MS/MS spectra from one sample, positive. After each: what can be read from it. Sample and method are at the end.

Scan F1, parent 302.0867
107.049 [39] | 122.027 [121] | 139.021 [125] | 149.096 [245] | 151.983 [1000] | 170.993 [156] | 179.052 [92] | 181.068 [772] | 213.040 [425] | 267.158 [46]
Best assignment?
Formula candidates: C13H20NO3S2+ 0.78. If right, neutral C13H19NO3S2, [M+H]+. If C13H20NO3S2+: assigned ions: 213.040 C10H13OS2+, 181.068 C10H13OS+, 179.052 C10H11OS+, 170.993 C7H7OS2+, 151.983 C3H6NO2S2+, 149.096 C10H13O+, 139.021 C7H7OS+, 122.027 C3H8NO2S+. Observed at 2.6 min.

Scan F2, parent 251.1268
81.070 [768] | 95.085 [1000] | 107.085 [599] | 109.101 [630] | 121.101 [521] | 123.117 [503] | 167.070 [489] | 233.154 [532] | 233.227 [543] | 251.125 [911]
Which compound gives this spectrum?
Formula candidates: C14H19O4+ 0.41. Small ions: 123.117 C9H15+, 121.101 C9H13+, 109.101 C8H13+, 107.085 C8H11+, 95.085 C7H11+, 81.070 C6H9+. Observed at 4.0 min.

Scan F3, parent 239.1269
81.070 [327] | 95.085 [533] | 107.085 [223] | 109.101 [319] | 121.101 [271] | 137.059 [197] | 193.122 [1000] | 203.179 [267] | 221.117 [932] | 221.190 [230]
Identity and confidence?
C13H19O4+; most likely C13H18O4 as [M+H]+. No structure assigned. A better scan would help confirm this. Estimated probability 0.85. Observed at 4.7 min.
Assigned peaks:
  81.070 C6H9+ loss of C7H10O4
  95.085 C7H11+ loss of C6H8O4
  107.085 C8H11+ loss of C5H8O4
  109.101 C8H13+ loss of C5H6O4
  121.101 C9H13+ loss of C4H6O4
  137.059 C8H9O2+ loss of C5H10O2
  193.122 C12H17O2+ loss of CH2O2
  221.117 C13H17O3+ loss of H2O

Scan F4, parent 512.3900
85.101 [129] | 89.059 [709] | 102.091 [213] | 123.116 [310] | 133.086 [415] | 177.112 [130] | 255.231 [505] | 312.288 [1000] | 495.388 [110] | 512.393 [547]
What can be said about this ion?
Ion formula probably C29H54NO6+. A better scan would help confirm this. Estimated probability 0.71. Observed at 5.4 min.
Assigned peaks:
  85.101 C6H13+
  102.091 C5H12NO+
  123.116 C9H15+
  255.231 C16H31O2+
  312.288 C19H38NO2+
  512.393 C29H54NO6+ (precursor)
Chance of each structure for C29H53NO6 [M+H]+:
  CCCCCCCCCCCCCC(=O)OCCN1C(C)(C)CC(OC(=O)CCC(=O)O)CC1(C)C (in silico) 0.11
  other 0.89

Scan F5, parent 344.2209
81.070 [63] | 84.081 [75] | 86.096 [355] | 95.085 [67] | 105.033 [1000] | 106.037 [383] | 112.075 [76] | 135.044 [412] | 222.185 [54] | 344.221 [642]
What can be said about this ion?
Likely Piperolein B, O=C(CCCCCCC=Cc1ccc2c(c1)OCO2)N1CCCCC1 or a close isomer (C21H29NO3, [M+H]+). Likely class: Benzodioxoles. Estimated probability 0.70. Observed at 5.4 min.
Assigned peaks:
  81.070 C6H9+
  84.081 C5H10N+
  86.096 C5H12N+
  95.085 C7H11+
  105.033 C7H5O+
  112.075 C6H10NO+
  135.044 C8H7O2+
  222.185 C14H24NO+ loss of C7H6O2
  344.221 C21H30NO3+ (precursor)
Chance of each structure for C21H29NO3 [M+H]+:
  Piperolein B, O=C(CCCCCCC=Cc1ccc2c(c1)OCO2)N1CCCCC1 0.21
  other 0.79

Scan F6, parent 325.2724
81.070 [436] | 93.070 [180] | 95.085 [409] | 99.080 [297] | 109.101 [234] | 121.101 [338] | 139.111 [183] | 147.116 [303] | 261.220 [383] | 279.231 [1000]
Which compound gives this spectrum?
C20H37O3+; most likely C20H36O3 as [M+H]+. No structure assigned. Likely class: Fatty Acyls. Estimated probability 0.85. Observed at 5.6 min.
Assigned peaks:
  81.070 C6H9+
  93.070 C7H9+
  95.085 C7H11+
  99.080 C6H11O+
  109.101 C8H13+
  121.101 C9H13+
  139.111 C9H15O+ loss of C11H22O2
  147.116 C11H15+ loss of C9H22O3
  261.220 C18H29O+ loss of C2H8O2
  279.231 C18H31O2+ loss of C2H6O

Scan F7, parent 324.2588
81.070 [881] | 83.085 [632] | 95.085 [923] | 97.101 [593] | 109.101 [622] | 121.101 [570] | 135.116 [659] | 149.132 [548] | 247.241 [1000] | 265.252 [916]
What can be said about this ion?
Small ions: 121.101 C9H13+, 109.101 C8H13+, 97.101 C7H13+, 95.085 C7H11+, 83.085 C6H11+, 81.070 C6H9+. Observed at 5.7 min.

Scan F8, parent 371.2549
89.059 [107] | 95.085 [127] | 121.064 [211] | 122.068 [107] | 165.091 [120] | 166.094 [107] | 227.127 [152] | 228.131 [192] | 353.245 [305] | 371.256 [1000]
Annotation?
Ion formula probably C22H36NaO3+. Estimated probability 0.53. Observed at 5.7 min.
Assigned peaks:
  95.085 C7H11+
  121.064 C8H9O+
  165.091 C10H13O2+
  353.245 C22H34NaO2+ loss of H2O
  371.256 C22H36NaO3+ (precursor)

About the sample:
Source: Homo sapiens
Acquired on: Q Exactive
Study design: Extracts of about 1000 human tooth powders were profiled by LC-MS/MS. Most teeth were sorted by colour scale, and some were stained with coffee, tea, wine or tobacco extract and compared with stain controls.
Extract: methanol-water (1:1)
Method: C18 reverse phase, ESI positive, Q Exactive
Material: tooth powder
Clinical group: no disease reported
Title: phase2 1000 teeth
